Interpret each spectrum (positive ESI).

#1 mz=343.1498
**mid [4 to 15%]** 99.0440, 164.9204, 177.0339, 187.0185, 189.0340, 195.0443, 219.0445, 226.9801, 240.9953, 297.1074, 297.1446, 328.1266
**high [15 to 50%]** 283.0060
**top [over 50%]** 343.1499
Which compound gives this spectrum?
Best ion formula, uncertain: C15H23N2O7+. This spectrum alone may not be enough to confirm it. Eluted at 380 s.

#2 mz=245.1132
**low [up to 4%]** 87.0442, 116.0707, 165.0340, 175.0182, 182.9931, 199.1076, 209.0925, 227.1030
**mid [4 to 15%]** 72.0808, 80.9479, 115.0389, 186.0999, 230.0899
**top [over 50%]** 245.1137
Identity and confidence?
Tentatively palythine, COC1C(=N)CC(O)(CO)CC1=NCC(=O)O (C10H16N2O5, [M+H]+). Eluted at 380 s.
Ranked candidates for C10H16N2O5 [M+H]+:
- 0.67 palythine, COC1C(=N)CC(O)(CO)CC1=NCC(=O)O
- 0.33 not listed

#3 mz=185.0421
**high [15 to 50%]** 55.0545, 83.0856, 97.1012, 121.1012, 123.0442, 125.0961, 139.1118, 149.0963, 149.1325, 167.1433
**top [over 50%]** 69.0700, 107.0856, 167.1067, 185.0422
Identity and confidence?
Composition C6H10NaO5+; not identified further. Eluted at 381 s.

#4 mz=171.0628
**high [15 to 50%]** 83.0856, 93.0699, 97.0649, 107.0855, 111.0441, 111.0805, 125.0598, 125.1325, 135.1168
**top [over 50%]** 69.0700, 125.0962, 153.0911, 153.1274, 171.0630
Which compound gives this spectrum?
Likely formula C6H12O4 ([M+Na]+, ion C6H12NaO4+). Eluted at 380 s.

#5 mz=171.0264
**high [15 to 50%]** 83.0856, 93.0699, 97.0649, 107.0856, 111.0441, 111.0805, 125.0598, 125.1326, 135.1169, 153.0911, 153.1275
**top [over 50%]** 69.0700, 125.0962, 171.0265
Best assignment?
Likely formula C5H8O5 ([M+Na]+, ion C5H8NaO5+). Much of the strong signal is not assigned to this ion. Eluted at 382 s.

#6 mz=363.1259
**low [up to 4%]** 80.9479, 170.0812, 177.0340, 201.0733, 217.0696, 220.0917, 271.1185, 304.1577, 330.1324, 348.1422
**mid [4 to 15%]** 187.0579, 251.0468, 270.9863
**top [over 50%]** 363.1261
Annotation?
Best ion formula, uncertain: C13H24NaO10+. This scan alone may not settle the call. Eluted at 381 s.

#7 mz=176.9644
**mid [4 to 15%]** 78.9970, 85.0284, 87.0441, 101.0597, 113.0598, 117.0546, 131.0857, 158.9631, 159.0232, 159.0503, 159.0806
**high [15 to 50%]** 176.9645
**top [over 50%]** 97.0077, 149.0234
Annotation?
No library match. Formula: undetermined. Neutral losses: SO3 to 97.0077. Eluted at 379 s.

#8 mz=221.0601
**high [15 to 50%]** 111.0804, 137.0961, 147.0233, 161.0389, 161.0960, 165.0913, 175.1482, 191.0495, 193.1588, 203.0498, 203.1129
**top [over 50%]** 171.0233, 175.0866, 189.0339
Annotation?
Likely metal adduct ion. Eluted at 378 s.

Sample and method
Listed for the study as a whole: Synechococcus, environmental samples
Acquired on: Q Exactive HF
Preparation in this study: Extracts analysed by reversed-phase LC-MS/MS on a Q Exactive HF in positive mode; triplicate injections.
Method: positive mode LC-MS/MS, Q Exactive HF
Data set: DOM Interlab-LCMS 2021 - Lab24
